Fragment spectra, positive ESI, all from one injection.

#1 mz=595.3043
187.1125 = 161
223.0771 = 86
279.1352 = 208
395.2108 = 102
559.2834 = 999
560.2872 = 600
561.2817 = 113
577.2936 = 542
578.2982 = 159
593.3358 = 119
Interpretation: Likely formula C38H42O6 ([M+H]+, ion C38H43O6+). tR 340 s.
Peak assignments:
- m/z 559.2834 C38H39O4+
- m/z 577.2936 C38H41O5+

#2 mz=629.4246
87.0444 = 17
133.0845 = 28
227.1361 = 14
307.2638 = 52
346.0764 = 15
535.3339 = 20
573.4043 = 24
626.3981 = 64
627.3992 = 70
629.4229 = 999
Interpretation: No confident formula. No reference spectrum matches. tR 363 s.

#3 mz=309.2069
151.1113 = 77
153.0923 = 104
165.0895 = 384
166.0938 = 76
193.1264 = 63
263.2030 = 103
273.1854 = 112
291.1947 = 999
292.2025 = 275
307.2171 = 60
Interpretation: Likely formula C18H28O4 ([M+H]+, ion C18H29O4+). This scan alone may not settle the call. tR 337 s.
Peak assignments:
- m/z 151.1113 C10H15O+
- m/z 165.0895 C10H13O2+
- m/z 291.1947 C18H27O3+
- m/z 292.2025 C18H28O3+•

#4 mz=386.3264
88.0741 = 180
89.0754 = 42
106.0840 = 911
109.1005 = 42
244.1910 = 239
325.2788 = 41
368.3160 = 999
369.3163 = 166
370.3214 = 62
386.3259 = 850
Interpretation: Composition C22H44NO4+; not identified further. This scan alone may not settle the call. tR 341 s.

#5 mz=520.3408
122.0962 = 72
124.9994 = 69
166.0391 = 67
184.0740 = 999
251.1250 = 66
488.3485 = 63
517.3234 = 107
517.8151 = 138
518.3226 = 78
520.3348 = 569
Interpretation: Tentatively the lipid LPC 18:2 (C26H50NO7P, [M+H]+). tR 341 s.
Peak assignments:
- m/z 122.0962 C8H12N+
- m/z 124.9994 C2H6O4P+
- m/z 184.0740 C12H10NO+
- m/z 520.3348 precursor

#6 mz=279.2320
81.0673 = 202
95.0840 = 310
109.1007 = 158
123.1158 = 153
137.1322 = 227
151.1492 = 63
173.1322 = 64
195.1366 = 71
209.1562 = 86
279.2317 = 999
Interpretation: Composition C18H31O2+; not identified further. This scan alone may not settle the call. tR 344 s.

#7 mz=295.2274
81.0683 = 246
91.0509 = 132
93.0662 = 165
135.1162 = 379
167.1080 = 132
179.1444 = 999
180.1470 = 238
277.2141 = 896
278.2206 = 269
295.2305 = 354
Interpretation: Composition C18H31O3+; not identified further. This scan alone may not settle the call. tR 353 s.

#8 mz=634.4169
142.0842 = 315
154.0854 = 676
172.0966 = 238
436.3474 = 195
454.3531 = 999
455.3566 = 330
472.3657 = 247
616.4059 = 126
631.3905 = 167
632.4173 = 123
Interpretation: Mass differences fit C6H12O6 to 454.3531. Fragments with one fitting formula: 172.0966 C8H14NO3+, 154.0854 C8H12NO2+. No confident formula. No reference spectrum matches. tR 351 s.

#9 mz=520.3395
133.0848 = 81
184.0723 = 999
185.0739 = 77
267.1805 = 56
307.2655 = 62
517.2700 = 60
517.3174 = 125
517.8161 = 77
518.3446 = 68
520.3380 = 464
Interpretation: Tentatively the lipid LPC 18:2 (C26H50NO7P, [M+H]+). tR 342 s.
Peak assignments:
- m/z 184.0723 C5H15NO4P+
- m/z 520.3380 precursor

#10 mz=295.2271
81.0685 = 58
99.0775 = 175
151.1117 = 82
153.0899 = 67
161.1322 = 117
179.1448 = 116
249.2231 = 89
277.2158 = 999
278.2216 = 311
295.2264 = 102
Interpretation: Likely formula C18H30O3 ([M+H]+, ion C18H31O3+). tR 355 s.
Peak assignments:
- m/z 151.1117 C10H15O+
- m/z 153.0899 C9H13O2+
- m/z 161.1322 C12H17+
- m/z 277.2158 C18H29O2+
- m/z 295.2264 precursor

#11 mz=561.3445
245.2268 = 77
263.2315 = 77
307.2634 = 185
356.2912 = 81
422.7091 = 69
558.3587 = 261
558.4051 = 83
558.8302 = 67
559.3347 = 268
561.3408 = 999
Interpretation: Tentative composition C32H49O8+. This scan alone may not settle the call. tR 347 s.

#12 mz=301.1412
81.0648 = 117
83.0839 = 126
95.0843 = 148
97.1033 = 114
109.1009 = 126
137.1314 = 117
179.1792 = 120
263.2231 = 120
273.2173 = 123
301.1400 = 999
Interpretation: Tentative composition C16H22NaO4+. This scan alone may not settle the call. tR 363 s.

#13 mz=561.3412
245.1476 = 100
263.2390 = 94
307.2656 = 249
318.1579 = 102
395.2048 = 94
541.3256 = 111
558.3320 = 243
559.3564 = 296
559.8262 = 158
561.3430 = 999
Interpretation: Tentative composition C32H49O8+. This scan alone may not settle the call. tR 345 s.

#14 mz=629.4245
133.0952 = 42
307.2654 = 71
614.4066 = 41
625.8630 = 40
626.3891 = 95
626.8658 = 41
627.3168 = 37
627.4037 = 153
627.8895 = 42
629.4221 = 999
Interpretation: No confident formula. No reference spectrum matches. tR 362 s.

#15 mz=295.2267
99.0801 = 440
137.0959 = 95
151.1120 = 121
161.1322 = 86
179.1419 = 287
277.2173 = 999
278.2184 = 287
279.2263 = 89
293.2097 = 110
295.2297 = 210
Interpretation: Composition C18H31O3+; not identified further. This scan alone may not settle the call. tR 354 s.

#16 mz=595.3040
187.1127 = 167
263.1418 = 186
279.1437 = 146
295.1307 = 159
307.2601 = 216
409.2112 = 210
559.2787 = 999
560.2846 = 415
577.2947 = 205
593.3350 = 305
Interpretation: Tentative composition C38H43O6+. This scan alone may not settle the call. Much of the strong signal is not assigned to this ion. tR 342 s.

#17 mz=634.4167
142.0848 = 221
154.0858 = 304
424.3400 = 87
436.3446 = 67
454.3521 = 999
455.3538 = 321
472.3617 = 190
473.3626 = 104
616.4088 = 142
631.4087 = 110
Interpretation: Mass differences fit C6H10O5 to 472.3617, C6H12O6 to 454.3521. Fragments with one fitting formula: 154.0858 C8H12NO2+. No confident formula. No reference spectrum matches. tR 350 s.

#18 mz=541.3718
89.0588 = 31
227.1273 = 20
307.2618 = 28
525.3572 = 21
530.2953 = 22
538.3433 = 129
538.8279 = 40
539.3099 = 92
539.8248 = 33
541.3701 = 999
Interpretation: Fragments with one fitting formula: 89.0588 C4H9O2+. No confident formula. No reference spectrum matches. tR 356 s.

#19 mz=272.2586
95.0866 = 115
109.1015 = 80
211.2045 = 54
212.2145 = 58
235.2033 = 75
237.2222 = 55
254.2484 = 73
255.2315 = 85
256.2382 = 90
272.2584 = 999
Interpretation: Composition C16H34NO2+; not identified further. tR 353 s.

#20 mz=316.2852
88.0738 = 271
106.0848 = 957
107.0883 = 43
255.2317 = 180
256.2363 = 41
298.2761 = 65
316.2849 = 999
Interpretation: Likely formula C18H37NO3 ([M+H]+, ion C18H38NO3+). This scan alone may not settle the call. tR 345 s.
Candidates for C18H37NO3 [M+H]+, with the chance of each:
- N,N-bis(2-hydroxyethyl)tetradecanamide, CCCCCCCCCCCCCC(=O)N(CCO)CCO: 39%
- other: 61%
Peak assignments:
- m/z 106.0848 C4H12NO2+
- m/z 255.2317 C16H31O2+
- m/z 316.2849 precursor

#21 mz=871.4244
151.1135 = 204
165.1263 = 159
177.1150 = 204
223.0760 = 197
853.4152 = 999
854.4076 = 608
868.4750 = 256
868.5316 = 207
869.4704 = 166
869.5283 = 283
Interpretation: Fragments with one fitting formula: 165.1263 C11H17O+. No confident formula. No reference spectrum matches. tR 349 s.

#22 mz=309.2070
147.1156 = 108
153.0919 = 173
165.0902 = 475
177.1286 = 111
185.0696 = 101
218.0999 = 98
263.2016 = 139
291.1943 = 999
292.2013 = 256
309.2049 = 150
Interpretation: Likely formula C18H28O4 ([M+H]+, ion C18H29O4+). This scan alone may not settle the call. tR 338 s.
Peak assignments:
- m/z 147.1156 C11H15+
- m/z 165.0902 C10H13O2+
- m/z 291.1943 C18H27O3+
- m/z 292.2013 C18H28O3+•
- m/z 309.2049 precursor

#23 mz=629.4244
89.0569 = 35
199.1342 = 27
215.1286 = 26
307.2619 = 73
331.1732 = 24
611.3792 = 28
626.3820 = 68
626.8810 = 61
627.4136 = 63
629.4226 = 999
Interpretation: No confident formula. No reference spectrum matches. tR 361 s.

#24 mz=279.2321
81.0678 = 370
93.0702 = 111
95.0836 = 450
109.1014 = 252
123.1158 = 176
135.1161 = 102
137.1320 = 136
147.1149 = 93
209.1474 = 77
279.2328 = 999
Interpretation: Fragments with one fitting formula: 137.1320 C10H17+, 135.1161 C10H15+, 123.1158 C9H15+. No confident formula. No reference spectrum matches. tR 342 s.

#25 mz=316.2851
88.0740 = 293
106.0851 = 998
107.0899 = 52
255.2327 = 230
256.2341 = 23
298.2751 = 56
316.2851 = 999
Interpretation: Likely formula C18H37NO3 ([M+H]+, ion C18H38NO3+). This scan alone may not settle the call. tR 347 s.
Candidates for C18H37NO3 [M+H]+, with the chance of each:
- N,N-bis(2-hydroxyethyl)tetradecanamide, CCCCCCCCCCCCCC(=O)N(CCO)CCO: 25%
- other: 75%
Peak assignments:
- m/z 106.0851 C4H12NO2+
- m/z 316.2851 precursor

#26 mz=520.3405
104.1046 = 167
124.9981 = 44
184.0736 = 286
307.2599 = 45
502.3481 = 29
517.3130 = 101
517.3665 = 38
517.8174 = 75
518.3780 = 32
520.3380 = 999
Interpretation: Composition C26H51NO7P+; not identified further. tR 351 s.

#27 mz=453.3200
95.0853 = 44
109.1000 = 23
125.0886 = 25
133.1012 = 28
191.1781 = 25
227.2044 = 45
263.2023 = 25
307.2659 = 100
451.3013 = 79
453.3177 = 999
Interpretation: Tentative composition C24H46NaO6+. This scan alone may not settle the call. tR 362 s.

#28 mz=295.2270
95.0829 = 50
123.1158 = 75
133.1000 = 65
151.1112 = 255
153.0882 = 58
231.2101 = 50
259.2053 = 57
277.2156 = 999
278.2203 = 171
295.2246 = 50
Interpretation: Probably FA 18:3;O, C18H30O3, as [M+H]+. tR 356 s.
Peak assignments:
- m/z 123.1158 C9H15+
- m/z 133.1000 C10H13+
- m/z 151.1112 C10H15O+
- m/z 231.2101 C17H27+
- m/z 259.2053 C18H27O+
- m/z 277.2156 C18H29O2+
- m/z 295.2246 precursor

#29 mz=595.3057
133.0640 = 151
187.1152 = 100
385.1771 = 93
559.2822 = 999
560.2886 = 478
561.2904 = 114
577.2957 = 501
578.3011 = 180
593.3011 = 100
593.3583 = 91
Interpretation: Likely formula C38H42O6 ([M+H]+, ion C38H43O6+). This scan alone may not settle the call. tR 340 s.
Peak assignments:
- m/z 133.0640 C9H9O+
- m/z 385.1771 C26H25O3+
- m/z 559.2822 C38H39O4+
- m/z 560.2886 C38H40O4+•

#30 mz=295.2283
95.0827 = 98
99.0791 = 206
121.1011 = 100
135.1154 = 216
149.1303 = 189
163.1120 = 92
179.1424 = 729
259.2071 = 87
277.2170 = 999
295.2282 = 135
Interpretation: Mass differences fit H2O to 277.2170. Fragments with one fitting formula: 121.1011 C9H13+. No confident formula. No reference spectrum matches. tR 351 s.

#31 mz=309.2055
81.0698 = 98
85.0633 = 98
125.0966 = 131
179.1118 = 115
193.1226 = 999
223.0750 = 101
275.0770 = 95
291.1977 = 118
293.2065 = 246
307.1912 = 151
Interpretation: Tentative composition C18H29O4+. tR 335 s.

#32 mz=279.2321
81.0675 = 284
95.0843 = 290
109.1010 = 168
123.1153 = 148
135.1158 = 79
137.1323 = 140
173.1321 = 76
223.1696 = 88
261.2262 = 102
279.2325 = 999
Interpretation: Mass differences fit C4H8 to 223.1696. Fragments with one fitting formula: 137.1323 C10H17+, 135.1158 C10H15+, 109.1010 C8H13+. No confident formula. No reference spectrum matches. tR 343 s.

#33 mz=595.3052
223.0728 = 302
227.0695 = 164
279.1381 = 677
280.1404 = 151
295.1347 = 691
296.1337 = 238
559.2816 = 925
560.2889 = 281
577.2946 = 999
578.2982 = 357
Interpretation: Mass differences fit 2 H2O to 559.2816. No confident formula. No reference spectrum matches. tR 354 s.

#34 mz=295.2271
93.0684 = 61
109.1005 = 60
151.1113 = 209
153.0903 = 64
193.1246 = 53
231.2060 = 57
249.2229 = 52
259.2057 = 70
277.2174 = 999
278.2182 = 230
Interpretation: Composition C18H31O3+; not identified further. This scan alone may not settle the call. tR 357 s.
